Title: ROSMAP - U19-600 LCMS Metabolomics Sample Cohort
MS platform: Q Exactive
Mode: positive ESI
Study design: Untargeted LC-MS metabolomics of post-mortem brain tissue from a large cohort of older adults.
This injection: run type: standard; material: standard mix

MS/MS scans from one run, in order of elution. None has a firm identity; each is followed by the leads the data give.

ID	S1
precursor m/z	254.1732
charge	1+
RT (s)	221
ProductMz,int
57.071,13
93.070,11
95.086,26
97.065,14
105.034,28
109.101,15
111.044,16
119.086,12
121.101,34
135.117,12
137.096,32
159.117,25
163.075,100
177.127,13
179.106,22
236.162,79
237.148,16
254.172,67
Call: Precursor loses NH3 to 237.148. Low-mass fragments fit 137.096 C9H13O+, 135.117 C10H15+, 121.101 C9H13+, 119.086 C9H11+.

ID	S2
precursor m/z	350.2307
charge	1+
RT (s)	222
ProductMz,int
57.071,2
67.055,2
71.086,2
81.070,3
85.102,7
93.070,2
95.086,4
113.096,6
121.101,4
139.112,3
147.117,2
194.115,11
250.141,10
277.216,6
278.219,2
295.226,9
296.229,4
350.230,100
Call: Best ion formula, uncertain: C18H33NNaO4+. A better scan would help confirm this. Estimated probability 0.78.

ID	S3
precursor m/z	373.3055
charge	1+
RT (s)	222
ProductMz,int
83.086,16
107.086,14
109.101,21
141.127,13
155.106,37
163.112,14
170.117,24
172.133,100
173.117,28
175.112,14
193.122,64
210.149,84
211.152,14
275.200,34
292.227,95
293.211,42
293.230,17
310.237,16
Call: Tentative formulas, best first: C20H41N2O4+ (69% of fragment height). Under C20H41N2O4+: fragment formulas: 292.227 C18H30NO2+, 193.122 C12H17O2+, 173.117 C9H17O3+, 172.133 C9H18NO2+, 170.117 C9H16NO2+, 155.106 C9H15O2+.

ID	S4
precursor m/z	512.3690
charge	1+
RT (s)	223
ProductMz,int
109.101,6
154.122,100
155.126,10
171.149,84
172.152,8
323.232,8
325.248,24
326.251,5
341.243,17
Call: Low-mass fragments fit 154.122 C9H16NO+, 109.101 C8H13+. Tentative formulas, best first: C27H50N3O6+ (72% of fragment height).

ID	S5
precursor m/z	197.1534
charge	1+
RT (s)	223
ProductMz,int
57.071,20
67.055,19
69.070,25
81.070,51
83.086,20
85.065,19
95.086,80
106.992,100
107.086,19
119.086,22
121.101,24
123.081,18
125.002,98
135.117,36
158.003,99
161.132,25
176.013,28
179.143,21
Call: Precursor loses H2O to 179.143, 2 H2O to 161.132. Peaks explained: 135.117 C10H15+, 95.086 C7H11+, 81.070 C6H9+, 69.070 C5H9+. The ion is C12H21O2+. Estimated probability 1.00.

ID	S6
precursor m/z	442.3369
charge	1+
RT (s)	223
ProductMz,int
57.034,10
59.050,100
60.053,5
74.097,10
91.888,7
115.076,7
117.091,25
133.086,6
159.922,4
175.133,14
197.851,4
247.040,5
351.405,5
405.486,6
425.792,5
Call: [M+NH4]+ of C21H44O8, probably PPG (7), CC(O)COC(C)COC(C)COC(C)COC(C)COC(C)COC(C)CO. Estimated probability 0.82.
Candidates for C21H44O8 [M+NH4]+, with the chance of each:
PPG (7), CC(O)COC(C)COC(C)COC(C)COC(C)COC(C)COC(C)CO, p=0.82
CC(O)COCC(C)OCC(C)OCC(C)OCC(C)OCC(C)OCC(C)O, p=0.03
other, p=0.15

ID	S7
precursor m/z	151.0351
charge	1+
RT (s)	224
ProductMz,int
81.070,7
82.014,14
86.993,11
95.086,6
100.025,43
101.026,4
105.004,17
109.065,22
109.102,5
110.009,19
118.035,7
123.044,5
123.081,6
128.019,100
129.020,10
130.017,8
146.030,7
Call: Likely magnesium adduct ion: MgC5H7N2O2+. Estimated probability 0.79.

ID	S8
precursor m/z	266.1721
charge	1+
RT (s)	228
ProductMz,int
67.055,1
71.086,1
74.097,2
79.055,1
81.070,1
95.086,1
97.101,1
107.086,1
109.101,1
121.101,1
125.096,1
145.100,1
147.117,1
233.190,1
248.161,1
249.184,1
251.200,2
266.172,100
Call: Ion C13H25NNaO3+, likely [M+Na]+ of C13H25NO3; structure open. Another ion of the same compound would help confirm this. Estimated probability 0.89.

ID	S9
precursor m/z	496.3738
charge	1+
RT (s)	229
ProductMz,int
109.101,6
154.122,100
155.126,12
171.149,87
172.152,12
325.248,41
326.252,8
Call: Low-mass fragments fit 154.122 C9H16NO+, 109.101 C8H13+. Tentative formulas, best first: C27H50N3O5+ (71% of fragment height).

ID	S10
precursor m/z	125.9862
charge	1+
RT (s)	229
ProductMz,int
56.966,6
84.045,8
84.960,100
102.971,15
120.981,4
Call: Likely calcium adduct ion: CaC3H4NO2+. Estimated probability 0.65.

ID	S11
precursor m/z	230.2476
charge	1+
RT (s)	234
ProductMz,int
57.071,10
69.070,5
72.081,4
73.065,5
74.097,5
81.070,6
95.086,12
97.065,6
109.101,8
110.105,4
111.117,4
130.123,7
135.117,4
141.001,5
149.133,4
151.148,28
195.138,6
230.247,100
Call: Best ion formula, uncertain: C14H32NO+. Estimated probability 0.78.

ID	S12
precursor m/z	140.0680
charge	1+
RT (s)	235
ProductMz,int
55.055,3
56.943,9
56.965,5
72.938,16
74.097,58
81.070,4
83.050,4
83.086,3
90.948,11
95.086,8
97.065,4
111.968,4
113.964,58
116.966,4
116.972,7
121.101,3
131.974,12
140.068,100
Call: Best ion formula, uncertain: C5H11NNaO2+. This spectrum alone may not be enough to confirm it. Some main peaks are unassigned, so the spectrum may be mixed.

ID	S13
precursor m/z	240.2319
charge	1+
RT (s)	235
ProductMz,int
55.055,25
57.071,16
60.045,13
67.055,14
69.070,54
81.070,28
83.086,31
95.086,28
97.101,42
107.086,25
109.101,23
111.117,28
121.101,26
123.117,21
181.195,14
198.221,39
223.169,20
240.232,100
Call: Precursor loses C2H2O to 198.221. Peaks explained: 97.101 C7H13+, 69.070 C5H9+. Ion C15H30NO+, likely [M+H]+ of C15H29NO; structure open. Estimated probability 0.72.

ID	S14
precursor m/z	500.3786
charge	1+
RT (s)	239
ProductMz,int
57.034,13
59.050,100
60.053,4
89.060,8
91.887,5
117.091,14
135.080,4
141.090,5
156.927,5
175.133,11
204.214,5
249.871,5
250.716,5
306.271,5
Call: [M+NH4]+ of C24H50O9, probably PPG (8), CC(O)COC(C)COC(C)COC(C)COC(C)COC(C)COC(C)COC(C)CO. Class: Organooxygen compounds. A better scan would help confirm this. Estimated probability 0.73.
Candidates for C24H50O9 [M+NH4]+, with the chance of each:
PPG (8), CC(O)COC(C)COC(C)COC(C)COC(C)COC(C)COC(C)COC(C)CO, p=0.73
other, p=0.27

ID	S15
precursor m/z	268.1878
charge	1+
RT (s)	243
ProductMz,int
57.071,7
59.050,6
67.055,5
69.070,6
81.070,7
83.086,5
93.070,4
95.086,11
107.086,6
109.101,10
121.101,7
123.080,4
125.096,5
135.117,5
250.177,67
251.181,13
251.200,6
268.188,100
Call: Precursor loses H2O to 250.177. Low-mass fragments fit 83.086 C6H11+, 69.070 C5H9+, 67.055 C5H7+. Tentative formulas, best first: C13H27NNaO3+ (80% of fragment height).

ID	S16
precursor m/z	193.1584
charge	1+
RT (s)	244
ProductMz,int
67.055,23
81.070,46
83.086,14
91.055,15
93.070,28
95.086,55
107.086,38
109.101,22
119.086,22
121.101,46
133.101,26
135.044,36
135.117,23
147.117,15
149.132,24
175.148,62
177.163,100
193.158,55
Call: Precursor loses H2O to 175.148, C2H6O to 147.117. The ion is C13H21O+. Possibly formed in the source. Estimated probability 0.97.

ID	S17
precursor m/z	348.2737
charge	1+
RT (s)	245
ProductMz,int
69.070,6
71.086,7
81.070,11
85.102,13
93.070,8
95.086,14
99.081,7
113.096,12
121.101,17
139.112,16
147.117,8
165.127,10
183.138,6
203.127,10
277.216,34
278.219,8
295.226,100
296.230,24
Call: A weak lead: FA 18:1;O3, C18H34O5, [M+NH4]+. Estimated probability 0.57.

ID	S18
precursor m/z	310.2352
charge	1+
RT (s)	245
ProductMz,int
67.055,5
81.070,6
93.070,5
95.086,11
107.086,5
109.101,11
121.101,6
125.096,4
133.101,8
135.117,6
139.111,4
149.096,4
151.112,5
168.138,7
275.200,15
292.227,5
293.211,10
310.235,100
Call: Precursor loses NH3 to 293.211, H2O to 292.227, H2O + NH3 to 275.200. The ion is C16H33NNaO3+. Another ion of the same compound would help confirm this. Estimated probability 0.97.

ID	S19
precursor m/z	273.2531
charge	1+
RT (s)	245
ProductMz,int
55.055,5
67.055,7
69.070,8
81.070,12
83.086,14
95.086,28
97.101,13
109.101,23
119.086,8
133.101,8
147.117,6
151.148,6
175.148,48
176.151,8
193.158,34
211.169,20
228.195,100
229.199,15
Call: Precursor loses C2H7N to 228.195. Best ion formula, uncertain: C15H33N2O2+. This spectrum alone may not be enough to confirm it. Estimated probability 0.66.

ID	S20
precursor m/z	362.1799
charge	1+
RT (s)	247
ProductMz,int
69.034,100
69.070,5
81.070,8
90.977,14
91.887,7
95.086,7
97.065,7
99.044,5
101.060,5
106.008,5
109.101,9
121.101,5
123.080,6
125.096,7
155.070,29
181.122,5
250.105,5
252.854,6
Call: Ion C16H28NO8+, likely [M+NH4]+ of C16H24O8; structure open. A better scan would help confirm this. Estimated probability 0.89.
Candidates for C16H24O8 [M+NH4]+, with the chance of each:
CC1CC(=O)OC(C)CC(=O)OC(C)CC(=O)OC(C)CC(=O)O1, p=0.39
other, p=0.61

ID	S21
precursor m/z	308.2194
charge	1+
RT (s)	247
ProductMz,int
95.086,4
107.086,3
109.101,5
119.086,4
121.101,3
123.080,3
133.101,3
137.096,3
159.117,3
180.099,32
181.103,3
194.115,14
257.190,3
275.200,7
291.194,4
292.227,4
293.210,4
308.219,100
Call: Precursor loses NH3 to 291.194. Best ion formula, uncertain: C16H31NNaO3+. A better scan would help confirm this. Estimated probability 0.78.
Candidates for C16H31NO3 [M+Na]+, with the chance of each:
Gly-C14:0, CCCCCCCCCCCCCC(=O)NCC(=O)O, p=0.26
other, p=0.74

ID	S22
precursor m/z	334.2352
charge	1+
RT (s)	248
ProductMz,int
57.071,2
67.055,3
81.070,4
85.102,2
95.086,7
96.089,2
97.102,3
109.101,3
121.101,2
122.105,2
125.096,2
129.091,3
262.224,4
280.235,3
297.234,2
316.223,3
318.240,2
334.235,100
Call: Best ion formula, uncertain: C18H33NNaO3+. A better scan would help confirm this. Estimated probability 0.66.
Candidates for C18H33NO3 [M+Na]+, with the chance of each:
N-[(1S,2S)-2-hydroxycyclohexyl]-3-oxododecanamide, CCCCCCCCCC(=O)CC(=O)NC1CCCCC1O, p=0.10
other, p=0.90

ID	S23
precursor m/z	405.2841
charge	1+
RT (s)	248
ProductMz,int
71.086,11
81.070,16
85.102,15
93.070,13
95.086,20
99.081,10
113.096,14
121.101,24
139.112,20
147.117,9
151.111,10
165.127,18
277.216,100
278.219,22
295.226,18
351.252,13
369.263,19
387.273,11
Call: Precursor loses 2 H2O to 369.263. A weak lead: MG 18:1;O3, C21H40O7, [M+H]+. Estimated probability 0.53.

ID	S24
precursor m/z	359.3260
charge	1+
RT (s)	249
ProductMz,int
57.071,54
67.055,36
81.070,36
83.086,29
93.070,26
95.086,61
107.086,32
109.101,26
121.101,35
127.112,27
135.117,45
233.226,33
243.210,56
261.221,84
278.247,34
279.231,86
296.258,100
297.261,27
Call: Low-mass fragments fit 135.117 C10H15+, 127.112 C8H15O+, 121.101 C9H13+, 107.086 C8H11+, 95.086 C7H11+, 83.086 C6H11+, 81.070 C6H9+, 67.055 C5H7+.

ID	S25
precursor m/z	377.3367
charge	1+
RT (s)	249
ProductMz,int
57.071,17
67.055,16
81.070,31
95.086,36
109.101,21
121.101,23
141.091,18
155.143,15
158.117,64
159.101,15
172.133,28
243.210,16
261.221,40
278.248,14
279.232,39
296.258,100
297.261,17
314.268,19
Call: Low-mass fragments fit 158.117 C8H16NO2+, 155.143 C10H19O+, 141.091 C8H13O2+, 121.101 C9H13+, 109.101 C8H13+, 95.086 C7H11+, 81.070 C6H9+, 67.055 C5H7+.
